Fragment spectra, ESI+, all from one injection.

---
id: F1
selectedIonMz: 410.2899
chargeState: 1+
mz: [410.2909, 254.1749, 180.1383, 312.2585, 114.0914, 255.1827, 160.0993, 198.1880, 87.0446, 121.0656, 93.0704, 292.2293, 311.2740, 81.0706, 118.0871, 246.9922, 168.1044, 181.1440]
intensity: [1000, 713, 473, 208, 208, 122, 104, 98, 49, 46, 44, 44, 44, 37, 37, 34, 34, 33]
assignment: ["C23H40NO5+ (precursor)", "C14H24NO3+", "C11H18NO+", null, "C6H12NO+", null, null, null, "C4H7O2+", "C8H9O+", "C7H9+", null, null, "C6H9+", "C5H12NO2+", null, null, null]
Result: Ion formula probably C23H40NO5+. A better scan would help confirm this. Estimated probability 0.76. Observed at 233 s.

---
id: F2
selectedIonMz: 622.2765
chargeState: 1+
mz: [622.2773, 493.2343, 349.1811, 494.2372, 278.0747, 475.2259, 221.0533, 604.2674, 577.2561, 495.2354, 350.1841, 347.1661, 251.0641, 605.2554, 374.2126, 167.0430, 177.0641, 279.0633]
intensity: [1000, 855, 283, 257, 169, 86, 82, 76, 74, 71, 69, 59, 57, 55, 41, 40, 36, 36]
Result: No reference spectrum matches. Tentative formulas, best first: C33H40N3O9+ (96% of fragment height). Neutral losses: C5H7NO3 to 493.2343. Observed at 232 s.

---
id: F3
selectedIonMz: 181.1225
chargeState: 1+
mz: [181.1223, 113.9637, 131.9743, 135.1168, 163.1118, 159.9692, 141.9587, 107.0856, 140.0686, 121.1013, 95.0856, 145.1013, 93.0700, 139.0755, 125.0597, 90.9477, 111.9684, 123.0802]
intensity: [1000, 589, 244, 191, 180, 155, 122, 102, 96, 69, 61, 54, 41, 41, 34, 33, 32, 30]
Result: Ion C11H17O2+, likely [M+H]+ of C11H16O2; structure open. Observed at 231 s.

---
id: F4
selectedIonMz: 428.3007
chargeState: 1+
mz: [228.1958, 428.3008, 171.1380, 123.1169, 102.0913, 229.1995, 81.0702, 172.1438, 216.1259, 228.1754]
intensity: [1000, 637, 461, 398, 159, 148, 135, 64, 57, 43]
assignment: ["C13H26NO2+", "C23H42NO6+ (precursor)", "C10H19O2+", null, "C5H12NO+", null, "C6H9+", null, null, "C16H22N+"]
Result: Ion formula probably C23H42NO6+. Estimated probability 0.57. Observed at 233 s.

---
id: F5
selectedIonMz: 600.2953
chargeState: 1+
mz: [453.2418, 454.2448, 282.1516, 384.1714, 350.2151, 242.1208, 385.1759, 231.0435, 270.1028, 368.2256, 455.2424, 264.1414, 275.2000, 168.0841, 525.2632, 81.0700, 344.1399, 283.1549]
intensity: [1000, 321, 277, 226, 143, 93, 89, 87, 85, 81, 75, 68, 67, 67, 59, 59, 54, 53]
assignment: ["C23H37N2O5S+", null, "C15H24NO2S+", "C18H28N2O5S+•", "C20H32NO2S+", "C12H20NO2S+", null, null, "C18H12N3+", "C20H34NO3S+", null, "C15H22NOS+", "C18H27O2+", "C9H14NS+", "C26H41N2O7S+", "C6H9+", null, null]
Result: Ion formula probably C28H46N3O9S+. A better scan would help confirm this. Estimated probability 0.66. Observed at 232 s.

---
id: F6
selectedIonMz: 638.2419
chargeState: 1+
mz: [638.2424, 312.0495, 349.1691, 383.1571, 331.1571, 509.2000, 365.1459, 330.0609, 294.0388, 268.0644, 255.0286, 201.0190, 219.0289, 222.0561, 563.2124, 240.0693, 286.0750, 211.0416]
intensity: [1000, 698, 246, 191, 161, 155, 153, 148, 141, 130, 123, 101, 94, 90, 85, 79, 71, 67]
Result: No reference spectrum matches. Formula: undetermined. Neutral losses: C2H5NO2 to 563.2124, C5H7NO3 to 509.2000. Observed at 232 s.

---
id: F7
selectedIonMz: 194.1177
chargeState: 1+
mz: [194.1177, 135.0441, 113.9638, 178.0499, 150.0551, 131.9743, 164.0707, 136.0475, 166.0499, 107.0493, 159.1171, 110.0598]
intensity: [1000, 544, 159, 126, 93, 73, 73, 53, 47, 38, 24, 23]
assignment: ["C11H16NO2+ (precursor)", "C8H7O2+", null, null, "C8H8NO2+", null, "C9H10NO2+", null, null, "C7H7O+", null, "C6H8NO+"]
Result: Ion C11H16NO2+, likely [M+H]+ of C11H15NO2; structure open. Estimated probability 0.73. Observed at 232 s.

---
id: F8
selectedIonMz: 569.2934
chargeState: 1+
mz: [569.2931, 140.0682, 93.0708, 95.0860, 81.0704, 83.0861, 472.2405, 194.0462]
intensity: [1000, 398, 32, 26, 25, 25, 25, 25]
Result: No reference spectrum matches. Formula: undetermined. By mass alone: 95.0860 C7H11+, 93.0708 C7H9+, 83.0861 C6H11+, 81.0704 C6H9+. Observed at 233 s.

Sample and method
Organism: Zea mays
Mass spectrometer: Q-Exactive
Preparation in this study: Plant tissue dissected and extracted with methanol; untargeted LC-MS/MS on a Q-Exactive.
This injection: treatment: untreated control; extract: methanol; material: corn plant tissue
Project: Corn-Bacillus Interaction V
